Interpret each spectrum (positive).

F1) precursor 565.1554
up to 4%: 271.0656,284.0624,315.0751,323.0886,355.0844,369.0901,380.0795,417.1063,434.0689,446.1157
4 to 15%: 283.0584,295.0606 [C17H11O5+],337.0727,343.0814 [C18H15O7+],351.0865 [C20H15O6+],367.0785,379.0811,398.0954,416.1024,435.1227,445.1156
15 to 50%: 314.0762,397.0911 [C21H17O8+],415.1036 [C21H19O9+],434.1162,565.1551 [C26H29O14+ precursor]
over 50%: 313.0706 [C17H13O6+],433.1141 [C21H21O10+]
ID: Tentatively O=c1cc(-c2ccc(O)cc2)oc2c(C3OC(CO)C(O)C(O)C3OC3OC(CO)C(O)C3O)c(O)cc(O)c12 or a related isomer (C26H28O14, [M+H]+). It comes off at 3.7 min.
Possible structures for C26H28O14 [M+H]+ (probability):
  0.10 Isovitexin 2''-O-arabinoside, O=c1cc(-c2ccc(O)cc2)oc2cc(O)c(C3OC(CO)C(O)C(O)C3OC3OCC(O)C(O)C3O)c(O)c12
  0.06 O=c1cc(-c2ccc(O)cc2)oc2c(C3OC(CO)C(O)C(O)C3OC3OCC(O)C(O)C3O)c(O)cc(O)c12
  0.04 O=c1cc(-c2ccc(O)cc2)oc2c(C3OC(CO)C(O)C(O)C3OC3OC(CO)C(O)C3O)c(O)cc(O)c12
  0.80 not listed

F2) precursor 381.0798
up to 4%: 163.0481,190.0552,295.0865
4 to 15%: 127.0385 [C6H7O3+],132.0355,136.0754,143.0180 [C2H7O7+],145.0473 [C4H10NaO4+],147.0371,153.0384 [C4H9O6+],155.0195,161.0296,162.0442,173.0288 [C3H9O8+],174.0411,183.0488 [C5H11O7+],185.0299 [C4H9O8+],187.0797,191.0379,192.0549,199.0630,200.0473,204.0540,208.0668,221.0526,263.0633
15 to 50%: 381.0793 [C15H18NaO10+ precursor]
over 50%: 203.0523 [C6H12NaO6+]
ID: The ion is C15H18NaO10+. This scan alone may not settle the call. It comes off at 0.3 min.

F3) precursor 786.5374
up to 4%: 117.0926,125.0012,175.1334 [C9H19O3+],185.0748,263.2369,277.1779 [C15H26NaO3+],335.2581 [C21H35O3+],337.2725,352.3650,383.3544,389.2503,447.2989 [C25H45NaO3P+],599.5056,601.5214,604.5458 [C42H70NO+],611.4293,612.4384,659.5875,737.5063
4 to 15%: 337.1680,603.5367,647.5870
15 to 50%: 645.5803,646.5887 [C43H77NNaO+]
over 50%: 184.0737,786.5383 [C44H78NNaO7P+ precursor]
ID: Best ion formula, uncertain: C44H78NNaO7P+. Another ion of the same compound would help confirm this. It comes off at 10.2 min.

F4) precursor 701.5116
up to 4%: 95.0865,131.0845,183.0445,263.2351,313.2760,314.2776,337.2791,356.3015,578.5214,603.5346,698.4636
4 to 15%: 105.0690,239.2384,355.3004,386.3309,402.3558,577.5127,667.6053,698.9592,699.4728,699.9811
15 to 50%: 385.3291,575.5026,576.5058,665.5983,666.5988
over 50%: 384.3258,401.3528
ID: The ion is C39H74O8P+. It comes off at 9.6 min.

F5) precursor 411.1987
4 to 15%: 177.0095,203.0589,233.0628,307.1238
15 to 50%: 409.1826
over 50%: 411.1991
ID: Best ion formula, uncertain: C19H32NaO8+. Another ion of the same compound would help confirm this. It comes off at 3.3 min.

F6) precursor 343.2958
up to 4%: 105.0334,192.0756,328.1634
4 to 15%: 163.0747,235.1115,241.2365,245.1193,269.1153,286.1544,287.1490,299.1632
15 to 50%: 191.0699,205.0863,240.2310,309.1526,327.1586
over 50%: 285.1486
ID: Best ion formula, uncertain: C19H39N2O3+. Much of the strong signal is not assigned to this ion. It comes off at 5.7 min.

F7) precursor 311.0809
up to 4%: 93.0542,109.0473,110.0593,120.0552,124.0504,125.0580,126.0644,127.0495,141.0537,157.0139,158.0081,236.0343,246.1062
4 to 15%: 154.0609 [C6H8N3O2+],155.0685,157.0791,173.0579,218.0233 [C6H8N3O4S+],230.0798,245.1033 [C12H13N4O2+]
15 to 50%: 92.0494 [C6H6N+],108.0441 [C6H6NO+],156.0113 [C6H6NO2S+],311.0807 [C12H15N4O4S+ precursor]
over 50%: 156.0766 [C6H10N3O2+]
ID: Likely Sulfadimethoxine, COc1cc(NS(=O)(=O)c2ccc(N)cc2)nc(OC)n1 (C12H14N4O4S, [M+H]+). Likely class: Benzene and substituted derivatives. It comes off at 4.4 min.
Possible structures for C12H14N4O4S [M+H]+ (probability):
  0.79 Sulfadimethoxine, COc1cc(NS(=O)(=O)c2ccc(N)cc2)nc(OC)n1
  0.09 sulphamoprine, COc1cc(OC)nc(NS(=O)(=O)c2ccc(N)cc2)n1
  0.05 Sulfadoxine, COc1ncnc(NS(=O)(=O)c2ccc(N)cc2)c1OC
  0.07 not listed

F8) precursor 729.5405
up to 4%: 123.1178,137.1327,201.0535,245.2284,695.3996,726.5109
4 to 15%: 81.0685,109.1019 [C8H13+],148.9985,183.0440 [C12H7O2+],219.1025,263.2393,264.2397,267.2709,319.2608,337.2770,341.3085,342.2149,355.1938,600.5031,602.5240,605.5407,727.4631,727.9728
15 to 50%: 341.2122 [C22H29O3+],601.5151,604.5354
over 50%: 603.5356 [C39H71O4+]
ID: Tentatively CCCCCC=CCC=CCCCCCCCC(=O)OC(COC(=O)CCCCCCCCCCCCCCCCC)COP(=O)(O)OCC or a related isomer (C41H77O8P, [M+H]+). It comes off at 10.4 min.
Possible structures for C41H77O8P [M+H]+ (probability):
  0.62 CCCCCC=CCC=CCCCCCCCC(=O)OC(COC(=O)CCCCCCCCCCCCCCCCC)COP(=O)(O)OCC
  0.38 not listed

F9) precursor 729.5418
up to 4%: 121.0995,135.1163,148.9963,161.1323,267.2700
4 to 15%: 95.0845 [C7H11+],109.1016 [C8H13+],123.1171 [C9H15+],155.0093 [C3H8O5P+],183.0412 [C5H12O5P+],220.1033,263.2378 [C18H31O+],337.2711,341.3059 [C21H41O3+],344.2299,385.2159,600.5083,602.5175,605.5460
15 to 50%: 219.1013 [C13H15O3+],342.2144,601.5210 [C39H69O4+],604.5365,727.4723,727.9730
over 50%: 341.2111 [C22H29O3+],343.2264 [C22H31O3+],603.5341 [C39H71O4+]
ID: C41H78O8P+; most likely C41H77O8P as [M+H]+. No structure assigned. It comes off at 10.1 min.
Possible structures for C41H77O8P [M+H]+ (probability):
  0.30 CCCCCC=CCC=CCCCCCCCC(=O)OC(COC(=O)CCCCCCCCCCCCCCCCC)COP(=O)(O)OCC
  0.70 not listed

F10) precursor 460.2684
up to 4%: 119.0520
4 to 15%: 111.0418,120.0880,129.0536 [C6H9O3+],136.0848,147.0648 [C6H11O4+],281.1370 [C15H21O5+],415.2107 [C24H31O6+]
15 to 50%: 107.0853 [C8H11+],287.0557
over 50%: 119.0852 [C9H11+],135.0797 [C9H11O+]
ID: Best ion formula, uncertain: C26H38NO6+. This scan alone may not settle the call. It comes off at 6.3 min.

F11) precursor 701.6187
up to 4%: 95.0839,105.0693,121.1040,123.1132,131.0845,367.3012,578.5237,603.5300
4 to 15%: 183.0405 [C7H7N2O4+],239.2339,313.2715,337.2812,355.2980 [C25H39O+],386.3337,573.4885 [C37H65O4+],577.5157,698.4622,698.9685,699.4722,699.9716
15 to 50%: 385.3303,401.3535 [C26H45N2O+],402.3562,576.5060,665.5979 [C44H77N2O2+],666.5989
over 50%: 384.3268 [C26H42NO+],575.5029 [C37H67O4+]
ID: Best ion formula, uncertain: C44H81N2O4+. It comes off at 9.6 min.
Possible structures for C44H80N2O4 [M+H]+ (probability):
  0.14 CCCCCCC(O)CCCCCCCCCCC(=O)NCc1cccc(CNC(=O)CCCCCCCCCCC(O)CCCCCC)c1
  0.08 CCCCCCC(O)CCCCCCCCCCC(=O)NCc1ccc(CNC(=O)CCCCCCCCCCC(O)CCCCCC)cc1
  0.78 not listed

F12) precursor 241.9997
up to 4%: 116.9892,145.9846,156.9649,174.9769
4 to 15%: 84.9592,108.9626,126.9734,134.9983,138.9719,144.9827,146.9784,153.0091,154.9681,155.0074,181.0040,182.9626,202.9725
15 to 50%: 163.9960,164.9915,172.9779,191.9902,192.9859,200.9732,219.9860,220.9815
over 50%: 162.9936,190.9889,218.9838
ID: Reads as inorganic or metal-containing ion. This scan alone may not settle the call. It comes off at 0.2 min.

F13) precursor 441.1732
4 to 15%: 89.0615,107.0843,127.0428,133.0877,135.1179,177.1664,193.1218 [C12H17O2+],245.0632 [C8H14NaO7+],290.0565,398.1899,439.2283
15 to 50%: 289.0468,355.1720 [C16H28NaO7+]
over 50%: 397.1836 [C18H30NaO8+],441.1721 [C19H30NaO10+ precursor]
ID: C19H30NaO10+; most likely C19H30O10 as [M+Na]+. No structure assigned. This scan alone may not settle the call. It comes off at 4.3 min.
Possible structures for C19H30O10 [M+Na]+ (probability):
  0.15 CC(C)C1=CC(OC2OC(COC(=O)CC(=O)O)C(O)C(O)C2O)C(C)(O)CC1
  0.04 C=CC(C)(O)CCC=C(C)COC1OC(COC(=O)CC(=O)O)C(O)C(O)C1O (in silico)
  0.81 not listed

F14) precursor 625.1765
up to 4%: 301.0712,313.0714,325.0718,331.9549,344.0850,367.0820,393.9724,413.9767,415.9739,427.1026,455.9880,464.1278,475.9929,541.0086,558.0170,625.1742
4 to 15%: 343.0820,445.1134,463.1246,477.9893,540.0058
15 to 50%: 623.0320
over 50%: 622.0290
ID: The ion is C28H33O16+. Much of the strong signal is not assigned to this ion. It comes off at 3.8 min.

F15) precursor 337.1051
4 to 15%: 135.1119,163.0430,165.0163 [C6H6NaO4+]
15 to 50%: 283.0584 [C14H12NaO5+],337.1008 [C18H18NaO5+ precursor]
over 50%: 219.1009 [C13H15O3+]
ID: Best ion formula, uncertain: C18H18NaO5+. It comes off at 6.5 min.

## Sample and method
Source given for the study: food metagenome
Instrument: maXis
Extract: ethanol-water
Material: food
Method: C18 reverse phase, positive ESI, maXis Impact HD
Dataset: GFOP - Food - Plate1-26;28
